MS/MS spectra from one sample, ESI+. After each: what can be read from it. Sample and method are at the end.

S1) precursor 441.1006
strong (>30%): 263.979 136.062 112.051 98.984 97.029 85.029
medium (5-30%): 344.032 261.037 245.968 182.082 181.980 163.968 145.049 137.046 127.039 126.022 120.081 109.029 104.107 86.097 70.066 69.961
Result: By mass alone: 137.046 C5H5N4O+, 127.039 C6H7O3+, 120.081 C8H10N+, 112.051 C4H6N3O+, 109.029 C6H5O2+, 104.107 C5H14NO+, 97.029 C5H5O2+, 86.097 C5H12N+, 85.029 C4H5O2+, 70.066 C4H8N+. Tentative formulas, best first: C13H22N4O11P+ (77% of fragment height). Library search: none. tR 0.4 min.

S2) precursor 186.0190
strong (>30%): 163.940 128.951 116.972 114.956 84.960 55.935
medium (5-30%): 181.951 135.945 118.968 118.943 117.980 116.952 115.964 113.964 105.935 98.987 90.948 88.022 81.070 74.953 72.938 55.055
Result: Likely inorganic or metal-containing ion. Estimated probability 0.80. tR 2.0 min.

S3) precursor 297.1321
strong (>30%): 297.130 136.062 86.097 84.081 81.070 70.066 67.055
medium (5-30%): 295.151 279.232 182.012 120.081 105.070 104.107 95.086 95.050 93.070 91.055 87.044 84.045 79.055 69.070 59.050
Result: By mass alone: 120.081 C8H10N+, 105.070 C8H9+, 104.107 C5H14NO+, 95.086 C7H11+, 95.050 C6H7O+, 93.070 C7H9+, 91.055 C7H7+, 87.044 C4H7O2+, 86.097 C5H12N+, 84.081 C5H10N+, 84.045 C4H6NO+, 81.070 C6H9+, 79.055 C6H7+, 70.066 C4H8N+, 69.070 C5H9+, 67.055 C5H7+, 59.050 C3H7O+. No confident formula. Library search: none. tR 2.2 min.

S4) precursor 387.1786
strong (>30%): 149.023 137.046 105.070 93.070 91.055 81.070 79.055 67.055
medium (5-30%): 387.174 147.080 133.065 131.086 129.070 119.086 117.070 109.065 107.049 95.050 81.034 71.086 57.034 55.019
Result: By mass alone: 137.046 C5H5N4O+, 131.086 C10H11+, 129.070 C10H9+, 119.086 C9H11+, 117.070 C9H9+, 109.065 C7H9O+, 107.049 C7H7O+, 105.070 C8H9+, 95.050 C6H7O+, 93.070 C7H9+, 91.055 C7H7+, 81.070 C6H9+, 81.034 C5H5O+, 79.055 C6H7+, 71.086 C5H11+, 67.055 C5H7+, 57.034 C3H5O+, 55.019 C3H3O+. No confident formula. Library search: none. tR 2.5 min.

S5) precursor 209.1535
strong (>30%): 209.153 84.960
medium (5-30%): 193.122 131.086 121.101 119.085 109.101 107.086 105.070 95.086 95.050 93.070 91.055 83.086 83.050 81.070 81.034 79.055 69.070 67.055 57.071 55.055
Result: The ion is C13H21O2+. Estimated probability 1.00. tR 2.7 min.
Peak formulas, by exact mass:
- 209.153 C13H21O2+ (precursor)
- 193.122 C12H17O2+ (CH4 lost)
- 131.086 C10H11+ (C3H10O2 lost)
- 121.101 C9H13+ (C4H8O2 lost)
- 119.085 C9H11+ (C4H10O2 lost)
- 109.101 C8H13+
- 107.086 C8H11+
- 105.070 C8H9+
- 95.086 C7H11+
- 95.050 C6H7O+
- 93.070 C7H9+
- 91.055 C7H7+
- 83.086 C6H11+
- 83.050 C5H7O+
- 81.070 C6H9+
- 81.034 C5H5O+
- 79.055 C6H7+
- 69.070 C5H9+
- 67.055 C5H7+
- 57.071 C4H9+
- 55.055 C4H7+

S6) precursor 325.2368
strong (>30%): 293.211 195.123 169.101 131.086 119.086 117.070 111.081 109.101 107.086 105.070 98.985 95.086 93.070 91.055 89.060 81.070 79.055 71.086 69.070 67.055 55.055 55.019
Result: Losses from the precursor: CH4O to 293.211. By mass alone: 119.086 C9H11+, 117.070 C9H9+, 111.081 C7H11O+, 109.101 C8H13+, 107.086 C8H11+, 105.070 C8H9+, 95.086 C7H11+, 93.070 C7H9+, 91.055 C7H7+, 89.060 C4H9O2+, 81.070 C6H9+, 79.055 C6H7+, 71.086 C5H11+, 69.070 C5H9+, 67.055 C5H7+, 55.055 C4H7+, 55.019 C3H3O+. No confident formula. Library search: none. tR 2.8 min.

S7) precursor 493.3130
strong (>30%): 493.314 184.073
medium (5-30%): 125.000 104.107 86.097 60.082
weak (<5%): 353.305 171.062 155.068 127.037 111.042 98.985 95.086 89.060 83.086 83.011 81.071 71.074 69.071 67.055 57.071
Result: By mass alone: 104.107 C5H14NO+, 86.097 C5H12N+, 81.071 C6H9+, 69.071 C5H9+, 67.055 C5H7+, 60.082 C3H10N+, 57.071 C4H9+. No confident formula. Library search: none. tR 2.9 min.

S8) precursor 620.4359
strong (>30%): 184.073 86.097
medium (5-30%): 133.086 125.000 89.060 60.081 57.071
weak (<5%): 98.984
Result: By mass alone: 133.086 C6H13O3+, 89.060 C4H9O2+, 86.097 C5H12N+, 60.081 C3H10N+, 57.071 C4H9+. No confident formula. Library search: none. tR 3.3 min.

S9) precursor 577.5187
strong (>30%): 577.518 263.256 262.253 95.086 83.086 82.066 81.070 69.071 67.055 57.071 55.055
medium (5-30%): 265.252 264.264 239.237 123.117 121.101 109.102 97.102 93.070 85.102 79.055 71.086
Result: The ion is C37H69O4+. Likely class: Glycerolipids. Estimated probability 0.97. tR 4.3 min.
Peak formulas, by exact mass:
- 577.518 C37H69O4+ (precursor)
- 239.237 C16H31O+
- 123.117 C9H15+
- 121.101 C9H13+
- 109.102 C8H13+
- 97.102 C7H13+
- 95.086 C7H11+
- 93.070 C7H9+
- 85.102 C6H13+
- 83.086 C6H11+
- 81.070 C6H9+
- 79.055 C6H7+
- 71.086 C5H11+
- 69.071 C5H9+
- 67.055 C5H7+
- 57.071 C4H9+
- 55.055 C4H7+

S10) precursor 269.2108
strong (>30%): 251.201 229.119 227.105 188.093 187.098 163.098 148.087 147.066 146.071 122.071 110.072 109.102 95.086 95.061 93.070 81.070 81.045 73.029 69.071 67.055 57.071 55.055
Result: The ion is C16H29O3+. tR 4.9 min.

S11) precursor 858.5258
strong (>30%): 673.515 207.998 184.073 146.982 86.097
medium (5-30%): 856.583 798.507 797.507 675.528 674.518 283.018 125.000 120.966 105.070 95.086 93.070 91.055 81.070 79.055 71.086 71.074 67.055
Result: Likely the lipid PS 40:6 (C46H78NO10P, [M+Na]+). Another ion of the same compound would help confirm this. Estimated probability 0.84. tR 5.6 min.
Peak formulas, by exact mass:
- 798.507 C44H74NNaO8P+ (C2H4O2 lost)
- 207.998 C3H8NNaO6P+
- 146.982 C2H5NaO4P+
- 105.070 C8H9+
- 95.086 C7H11+
- 93.070 C7H9+
- 91.055 C7H7+
- 86.097 C5H12N+
- 81.070 C6H9+
- 79.055 C6H7+
- 71.086 C5H11+
- 67.055 C5H7+

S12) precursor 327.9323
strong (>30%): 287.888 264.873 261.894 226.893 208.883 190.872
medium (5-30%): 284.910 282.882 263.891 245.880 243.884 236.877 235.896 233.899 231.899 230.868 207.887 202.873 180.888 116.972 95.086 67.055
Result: Likely inorganic or metal-containing ion. Estimated probability 0.80. tR 5.8 min.

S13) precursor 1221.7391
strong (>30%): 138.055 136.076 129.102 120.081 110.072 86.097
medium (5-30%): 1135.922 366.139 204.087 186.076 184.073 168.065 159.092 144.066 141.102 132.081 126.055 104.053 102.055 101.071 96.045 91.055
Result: By mass alone: 159.092 C10H11N2+, 144.066 C6H10NO3+, 141.102 C7H13N2O+, 132.081 C9H10N+, 126.055 C6H8NO2+, 120.081 C8H10N+, 110.072 C5H8N3+, 102.055 C4H8NO2+, 101.071 C4H9N2O+, 96.045 C5H6NO+, 91.055 C7H7+, 86.097 C5H12N+. No confident formula. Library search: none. tR 5.9 min.

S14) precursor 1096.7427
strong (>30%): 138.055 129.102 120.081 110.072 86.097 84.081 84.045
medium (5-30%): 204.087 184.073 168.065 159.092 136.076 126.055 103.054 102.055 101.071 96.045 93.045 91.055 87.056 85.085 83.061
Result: By mass alone: 159.092 C10H11N2+, 120.081 C8H10N+, 110.072 C5H8N3+, 103.054 C8H7+, 102.055 C4H8NO2+, 101.071 C4H9N2O+, 96.045 C5H6NO+, 93.045 C5H5N2+, 91.055 C7H7+, 87.056 C3H7N2O+, 86.097 C5H12N+, 84.081 C5H10N+, 84.045 C4H6NO+, 83.061 C4H7N2+. No confident formula. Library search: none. tR 6.0 min.

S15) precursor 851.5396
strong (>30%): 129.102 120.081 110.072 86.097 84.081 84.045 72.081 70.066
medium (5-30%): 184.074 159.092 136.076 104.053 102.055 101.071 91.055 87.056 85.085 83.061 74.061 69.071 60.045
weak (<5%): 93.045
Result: By mass alone: 159.092 C10H11N2+, 120.081 C8H10N+, 110.072 C5H8N3+, 102.055 C4H8NO2+, 101.071 C4H9N2O+, 91.055 C7H7+, 87.056 C3H7N2O+, 86.097 C5H12N+, 84.081 C5H10N+, 84.045 C4H6NO+, 83.061 C4H7N2+, 74.061 C3H8NO+, 72.081 C4H10N+, 70.066 C4H8N+, 69.071 C5H9+, 60.045 C2H6NO+. No confident formula. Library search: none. tR 6.0 min.

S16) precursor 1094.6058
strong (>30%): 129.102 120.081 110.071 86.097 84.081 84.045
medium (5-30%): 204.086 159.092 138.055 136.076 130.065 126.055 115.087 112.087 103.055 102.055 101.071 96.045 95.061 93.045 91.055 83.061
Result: By mass alone: 159.092 C10H11N2+, 130.065 C9H8N+, 129.102 C6H13N2O+, 120.081 C8H10N+, 115.087 C5H11N2O+, 112.087 C5H10N3+, 110.071 C5H8N3+, 103.055 C8H7+, 102.055 C4H8NO2+, 101.071 C4H9N2O+, 96.045 C5H6NO+, 95.061 C5H7N2+, 93.045 C5H5N2+, 91.055 C7H7+, 86.097 C5H12N+, 84.081 C5H10N+, 84.045 C4H6NO+, 83.061 C4H7N2+. No confident formula. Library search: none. tR 6.0 min.

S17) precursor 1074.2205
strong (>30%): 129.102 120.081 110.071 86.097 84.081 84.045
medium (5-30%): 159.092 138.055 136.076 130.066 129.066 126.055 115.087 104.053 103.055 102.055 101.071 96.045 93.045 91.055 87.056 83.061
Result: By mass alone: 159.092 C10H11N2+, 136.076 C8H10NO+, 130.066 C9H8N+, 129.066 C5H9N2O2+, 120.081 C8H10N+, 115.087 C5H11N2O+, 110.071 C5H8N3+, 103.055 C8H7+, 102.055 C4H8NO2+, 101.071 C4H9N2O+, 96.045 C5H6NO+, 93.045 C5H5N2+, 91.055 C7H7+, 87.056 C3H7N2O+, 86.097 C5H12N+, 84.081 C5H10N+, 84.045 C4H6NO+, 83.061 C4H7N2+. No confident formula. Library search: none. tR 6.0 min.

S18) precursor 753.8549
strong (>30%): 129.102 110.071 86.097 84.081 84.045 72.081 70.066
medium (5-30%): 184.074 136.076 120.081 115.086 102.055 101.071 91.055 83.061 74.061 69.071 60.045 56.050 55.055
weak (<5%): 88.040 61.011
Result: By mass alone: 129.102 C6H13N2O+, 120.081 C8H10N+, 115.086 C5H11N2O+, 110.071 C5H8N3+, 102.055 C4H8NO2+, 101.071 C4H9N2O+, 91.055 C7H7+, 86.097 C5H12N+, 84.081 C5H10N+, 84.045 C4H6NO+, 83.061 C4H7N2+, 74.061 C3H8NO+, 72.081 C4H10N+, 70.066 C4H8N+, 69.071 C5H9+, 60.045 C2H6NO+, 56.050 C3H6N+, 55.055 C4H7+. No confident formula. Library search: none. tR 6.0 min.

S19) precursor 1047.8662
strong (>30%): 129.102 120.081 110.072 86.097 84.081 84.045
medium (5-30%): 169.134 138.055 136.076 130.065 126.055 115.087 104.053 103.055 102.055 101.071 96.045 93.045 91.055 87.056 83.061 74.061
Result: By mass alone: 138.055 C7H8NO2+, 130.065 C9H8N+, 120.081 C8H10N+, 115.087 C5H11N2O+, 110.072 C5H8N3+, 103.055 C8H7+, 102.055 C4H8NO2+, 101.071 C4H9N2O+, 96.045 C5H6NO+, 93.045 C5H5N2+, 91.055 C7H7+, 87.056 C3H7N2O+, 86.097 C5H12N+, 84.081 C5H10N+, 84.045 C4H6NO+, 83.061 C4H7N2+, 74.061 C3H8NO+. No confident formula. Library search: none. tR 6.0 min.

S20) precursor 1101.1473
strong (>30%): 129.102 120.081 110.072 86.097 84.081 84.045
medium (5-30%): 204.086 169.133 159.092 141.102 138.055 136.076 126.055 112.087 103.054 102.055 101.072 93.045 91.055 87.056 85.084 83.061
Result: By mass alone: 159.092 C10H11N2+, 138.055 C7H8NO2+, 136.076 C8H10NO+, 120.081 C8H10N+, 112.087 C5H10N3+, 110.072 C5H8N3+, 103.054 C8H7+, 102.055 C4H8NO2+, 101.072 C4H9N2O+, 93.045 C5H5N2+, 91.055 C7H7+, 87.056 C3H7N2O+, 86.097 C5H12N+, 84.081 C5H10N+, 84.045 C4H6NO+, 83.061 C4H7N2+. No confident formula. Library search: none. tR 6.0 min.

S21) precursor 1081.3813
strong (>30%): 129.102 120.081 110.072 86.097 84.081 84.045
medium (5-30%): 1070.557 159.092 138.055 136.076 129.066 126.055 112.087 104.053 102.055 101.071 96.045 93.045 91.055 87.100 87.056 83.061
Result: By mass alone: 159.092 C10H11N2+, 138.055 C7H8NO2+, 136.076 C8H10NO+, 129.102 C6H13N2O+, 129.066 C5H9N2O2+, 120.081 C8H10N+, 112.087 C5H10N3+, 110.072 C5H8N3+, 102.055 C4H8NO2+, 101.071 C4H9N2O+, 96.045 C5H6NO+, 93.045 C5H5N2+, 91.055 C7H7+, 87.056 C3H7N2O+, 86.097 C5H12N+, 84.081 C5H10N+, 84.045 C4H6NO+, 83.061 C4H7N2+. No confident formula. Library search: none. tR 6.0 min.

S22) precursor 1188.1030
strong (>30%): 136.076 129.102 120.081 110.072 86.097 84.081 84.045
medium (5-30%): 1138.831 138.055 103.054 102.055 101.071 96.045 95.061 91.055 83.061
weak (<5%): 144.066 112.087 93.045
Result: By mass alone: 120.081 C8H10N+, 110.072 C5H8N3+, 103.054 C8H7+, 102.055 C4H8NO2+, 101.071 C4H9N2O+, 96.045 C5H6NO+, 95.061 C5H7N2+, 91.055 C7H7+, 86.097 C5H12N+, 84.081 C5H10N+, 84.045 C4H6NO+, 83.061 C4H7N2+. No confident formula. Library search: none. tR 6.1 min.

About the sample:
Source: Mus musculus
Instrument: Q Exactive
Extract: methanol-water (1:1)
Method: C8 column, positive mode, Q Exactive
Material: heart slices
Latitude and longitude as deposited: 35.19 N, 97.44 W
Project: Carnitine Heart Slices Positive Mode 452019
